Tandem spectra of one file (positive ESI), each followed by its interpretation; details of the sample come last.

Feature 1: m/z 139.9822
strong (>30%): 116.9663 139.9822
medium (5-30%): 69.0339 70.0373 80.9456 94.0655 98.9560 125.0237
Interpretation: Reads as inorganic or metal-containing ion. Eluted at 1.5 min.

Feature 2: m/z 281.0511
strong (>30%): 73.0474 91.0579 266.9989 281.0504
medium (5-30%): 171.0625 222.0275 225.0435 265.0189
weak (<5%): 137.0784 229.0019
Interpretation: Reads as siloxane background ion. Eluted at 1.5 min.

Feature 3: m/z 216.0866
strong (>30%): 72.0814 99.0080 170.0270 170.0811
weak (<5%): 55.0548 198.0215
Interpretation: Likely 2-[[(Z)-3-carboxyprop-2-enoyl]amino]-3-methylbutanoic acid, CC(C)C(NC(=O)C=CC(=O)O)C(=O)O (C9H13NO5, [M+H]+). Likely class: Carboxylic acids and derivatives. Eluted at 1.5 min.
Annotated peaks: 55.0548 C4H7+; 72.0814 C4H10N+ valine immonium; 99.0080 C4H3O3+; 170.0811 C8H12NO3+ (CH2O2 lost)
Chance of each structure for C9H13NO5 [M+H]+: 2-[[(Z)-3-carboxyprop-2-enoyl]amino]-3-methylbutanoic acid, CC(C)C(NC(=O)C=CC(=O)O)C(=O)O 0.77; 2-[[[(Z)-3-carboxyprop-2-enoyl]amino]methyl]butanoic acid, CCC(CNC(=O)C=CC(=O)O)C(=O)O 0.04; other 0.19

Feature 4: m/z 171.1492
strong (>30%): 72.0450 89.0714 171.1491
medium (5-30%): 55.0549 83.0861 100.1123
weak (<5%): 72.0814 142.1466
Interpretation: Likely formula C9H18N2O ([M+H]+, ion C9H19N2O+). Eluted at 1.6 min.
Annotated peaks: 55.0549 C4H7+; 72.0450 C3H6NO+ (C6H13N lost); 72.0814 C4H10N+ (C5H9NO lost); 83.0861 C6H11+ (C3H8N2O lost); 89.0714 C3H9N2O+ (C6H10 lost); 100.1123 C6H14N+ (C3H5NO lost); 171.1491 C9H19N2O+ precursor
Chance of each structure for C9H18N2O [M+H]+: 3-Cyclohexyl-1,1-dimethylurea, CN(C)C(=O)NC1CCCCC1 0.27; other 0.73

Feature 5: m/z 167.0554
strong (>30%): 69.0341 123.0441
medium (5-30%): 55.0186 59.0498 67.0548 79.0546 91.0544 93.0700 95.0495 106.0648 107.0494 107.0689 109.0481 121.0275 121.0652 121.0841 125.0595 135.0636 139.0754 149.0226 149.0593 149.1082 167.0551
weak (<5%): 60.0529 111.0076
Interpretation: Reads as inorganic or metal-containing ion. A better scan would help confirm this. Eluted at 1.6 min.

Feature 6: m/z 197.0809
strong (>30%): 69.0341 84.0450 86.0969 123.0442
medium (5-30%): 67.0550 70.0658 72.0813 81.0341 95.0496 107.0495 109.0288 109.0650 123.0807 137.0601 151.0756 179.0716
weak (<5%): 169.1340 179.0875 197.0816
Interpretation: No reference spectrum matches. No confident formula. Precursor loses H2O to 179.0716, CH2O2 to 151.0756, C2H4O2 to 137.0601. Low-mass fragments fit 137.0601 C8H9O2+, 123.0807 C8H11O+, 123.0442 C7H7O2+, 109.0650 C7H9O+, 109.0288 C6H5O2+, 107.0495 C7H7O+, 95.0496 C6H7O+, 81.0341 C5H5O+, 69.0341 C4H5O+. Eluted at 1.6 min.

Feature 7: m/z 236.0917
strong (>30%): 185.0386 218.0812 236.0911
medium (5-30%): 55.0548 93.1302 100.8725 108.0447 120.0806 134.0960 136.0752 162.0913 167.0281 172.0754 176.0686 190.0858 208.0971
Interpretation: The ion is C12H14NO4+. A better scan would help confirm this. Eluted at 1.7 min.
Annotated peaks: 55.0548 C4H7+; 108.0447 C6H6NO+; 120.0806 C8H10N+; 134.0960 C9H12N+; 136.0752 C8H10NO+; 162.0913 C10H12NO+ (C2H2O3 lost); 172.0754 C11H10NO+ (CH2O2 + H2O lost); 208.0971 C11H14NO3+ (CO lost); 218.0812 C12H12NO3+ (H2O lost); 236.0911 C12H14NO4+ precursor

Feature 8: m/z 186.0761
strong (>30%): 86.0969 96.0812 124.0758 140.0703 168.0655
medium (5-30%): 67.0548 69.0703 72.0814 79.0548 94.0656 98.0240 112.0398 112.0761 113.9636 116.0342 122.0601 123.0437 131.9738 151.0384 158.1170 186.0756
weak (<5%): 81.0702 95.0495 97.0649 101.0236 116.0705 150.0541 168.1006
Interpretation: Likely formula C8H11NO4 ([M+H]+, ion C8H12NO4+). Eluted at 1.7 min.
Annotated peaks: 67.0548 C5H7+; 69.0703 C5H9+; 72.0814 C4H10N+; 79.0548 C6H7+; 81.0702 C6H9+; 86.0969 C5H12N+ (C3O4 lost); 94.0656 C6H8N+ (C2H4O4 lost); 95.0495 C6H7O+ (C2H5NO3 lost); 96.0812 C6H10N+ (C2H2O4 lost); 97.0649 C6H9O+ (C2H3NO3 lost); 98.0240 C4H4NO2+ (C4H8O2 lost); 101.0236 C4H5O3+ (C4H7NO lost); 112.0398 C5H6NO2+ (C3H6O2 lost); 112.0761 C6H10NO+ (C2H2O3 lost); 116.0342 C4H6NO3+ (C4H6O lost); 116.0705 C5H10NO2+ (C3H2O2 lost); 122.0601 C7H8NO+ (CH2O2 + H2O lost); 123.0437 C7H7O2+ (CH5NO2 lost); 124.0758 C7H10NO+ (CH2O3 lost); 140.0703 C7H10NO2+ (CH2O2 lost); 151.0384 C8H7O3+ (H2O + NH3 lost); 168.0655 C8H10NO3+ (H2O lost); 186.0756 C8H12NO4+ precursor

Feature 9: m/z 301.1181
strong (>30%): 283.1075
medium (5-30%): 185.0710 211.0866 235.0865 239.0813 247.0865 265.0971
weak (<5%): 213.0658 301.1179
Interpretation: The ion is C16H17N2O4+. Eluted at 1.7 min.

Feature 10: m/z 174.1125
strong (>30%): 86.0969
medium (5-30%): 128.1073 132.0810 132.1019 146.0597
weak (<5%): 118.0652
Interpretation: Tentatively N-acetyl-l-leucine, CC(=O)NC(CC(C)C)C(=O)O or a related isomer (C8H15NO3, [M+H]+). Likely class: Carboxylic acids and derivatives. Eluted at 1.7 min.
Annotated peaks: 86.0969 C5H12N+ (C3H4O3 lost); 128.1073 C7H14NO+ (CH2O2 lost); 132.1019 C6H14NO2+ (C2H2O lost)
Chance of each structure for C8H15NO3 [M+H]+: N-acetyl-l-leucine, CC(=O)NC(CC(C)C)C(=O)O 0.57; N-Acetyl-allo-isoleucine, CCC(C)C(NC(C)=O)C(=O)O 0.06; other 0.37

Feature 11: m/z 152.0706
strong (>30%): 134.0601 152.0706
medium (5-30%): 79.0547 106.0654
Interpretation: Likely formula C8H9NO2 ([M+H]+, ion C8H10NO2+). Eluted at 1.7 min.
Annotated peaks: 79.0547 C6H7+ (C2H3NO2 lost); 106.0654 C7H8N+ (CH2O2 lost); 134.0601 C8H8NO+ (H2O lost); 152.0706 C8H10NO2+ precursor

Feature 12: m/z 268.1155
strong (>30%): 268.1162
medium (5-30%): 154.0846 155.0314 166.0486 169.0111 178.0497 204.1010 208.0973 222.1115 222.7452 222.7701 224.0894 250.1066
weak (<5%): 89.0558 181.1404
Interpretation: Likely formula C11H19NO5 ([M+Na]+, ion C11H19NNaO5+). Likely class: Carboxylic acids and derivatives. Eluted at 1.7 min.
Annotated peaks: 154.0846 C6H13NNaO2+; 155.0314 C5H8NaO4+; 166.0486 C6H9NNaO3+; 169.0111 C5H6NaO5+ (C6H13N lost); 204.1010 C10H15NNaO2+ (CH2O2 + H2O lost); 208.0973 C11H14NO3+ (H5NaO2 lost); 222.1115 C10H17NNaO3+ (CH2O2 lost); 224.0894 C9H15NNaO4+ (C2H4O lost); 250.1066 C11H17NNaO4+ (H2O lost); 268.1162 C11H19NNaO5+ precursor

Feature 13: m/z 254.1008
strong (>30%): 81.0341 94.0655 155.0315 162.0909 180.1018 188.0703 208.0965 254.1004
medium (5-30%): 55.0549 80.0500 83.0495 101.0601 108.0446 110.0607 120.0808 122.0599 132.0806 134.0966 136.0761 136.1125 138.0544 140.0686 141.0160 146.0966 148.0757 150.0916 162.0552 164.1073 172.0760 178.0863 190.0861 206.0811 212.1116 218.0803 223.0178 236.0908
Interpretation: Likely formula C10H17NO5 ([M+Na]+, ion C10H17NNaO5+). This ion alone may not settle the call. Eluted at 1.7 min.
Annotated peaks: 55.0549 C4H7+; 80.0500 C5H6N+; 81.0341 C5H5O+; 83.0495 C5H7O+; 94.0655 C6H8N+; 101.0601 C5H9O2+; 108.0446 C6H6NO+; 110.0607 C6H8NO+; 120.0808 C8H10N+; 122.0599 C7H8NO+; 132.0806 C9H10N+; 134.0966 C9H12N+; 136.0761 C8H10NO+; 136.1125 C9H14N+; 138.0544 C7H8NO2+; 140.0686 C5H11NNaO2+; 141.0160 C4H6NaO4+; 148.0757 C9H10NO+; 150.0916 C9H12NO+; 155.0315 C5H8NaO4+ (C5H9NO lost); 162.0552 C9H8NO2+ (CH9NaO3 lost); 162.0909 C10H12NO+ (H5NaO4 lost); 178.0863 C10H12NO2+ (H5NaO3 lost); 180.1018 C10H14NO2+ (H3NaO3 lost); 236.0908 C10H15NNaO4+ (H2O lost); 254.1004 C10H17NNaO5+ precursor

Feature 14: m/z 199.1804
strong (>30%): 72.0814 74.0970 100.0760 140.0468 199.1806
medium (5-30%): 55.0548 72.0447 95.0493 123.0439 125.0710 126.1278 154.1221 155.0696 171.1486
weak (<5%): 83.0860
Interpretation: Likely formula C11H22N2O ([M+H]+, ion C11H23N2O+). Likely class: Organic carbonic acids and derivatives. Eluted at 1.7 min.
Annotated peaks: 55.0548 C4H7+; 72.0447 C3H6NO+; 72.0814 C4H10N+; 74.0970 C4H12N+; 83.0860 C6H11+; 95.0493 C6H7O+; 100.0760 C5H10NO+ (C6H13N lost); 126.1278 C8H16N+ (C3H7NO lost); 154.1221 C9H16NO+ (C2H7N lost); 199.1806 C11H23N2O+ precursor
Chance of each structure for C11H22N2O [M+H]+: 3-cyclohexyl-1,1-diethylurea, CCN(CC)C(=O)NC1CCCCC1 0.41; other 0.59

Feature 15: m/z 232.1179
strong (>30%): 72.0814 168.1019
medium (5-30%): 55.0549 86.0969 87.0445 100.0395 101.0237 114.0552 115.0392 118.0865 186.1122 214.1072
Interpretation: Tentatively CC(C)C(NC(=O)CCCC(=O)O)C(=O)O or a related isomer (C10H17NO5, [M+H]+). Likely class: Carboxylic acids and derivatives. Eluted at 1.8 min.
Annotated peaks: 55.0549 C4H7+; 72.0814 C4H10N+; 86.0969 C5H12N+; 87.0445 C4H7O2+; 100.0395 C4H6NO2+; 101.0237 C4H5O3+; 114.0552 C5H8NO2+; 115.0392 C5H7O3+; 118.0865 C5H12NO2+; 168.1019 C9H14NO2+ (CH2O2 + H2O lost); 186.1122 C9H16NO3+ (CH2O2 lost); 214.1072 C10H16NO4+ (H2O lost)
Chance of each structure for C10H17NO5 [M+H]+: CC(C)C(NC(=O)CCCC(=O)O)C(=O)O 0.46; other 0.54

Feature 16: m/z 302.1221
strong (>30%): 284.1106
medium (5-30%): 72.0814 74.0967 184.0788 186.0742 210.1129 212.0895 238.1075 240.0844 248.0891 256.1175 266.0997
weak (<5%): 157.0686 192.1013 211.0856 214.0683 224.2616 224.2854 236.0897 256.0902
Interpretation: The ion is C16H17N2O4+. What was isolated is the M+1 isotope of that ion. Eluted at 1.8 min.

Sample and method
Organisms in the study include: Botrytis cinerea, Bacillus subtilis
Instrument: Q Exactive HF
Sample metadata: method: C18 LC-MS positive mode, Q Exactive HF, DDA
Title: Botrytis-Bacillus - Interaction
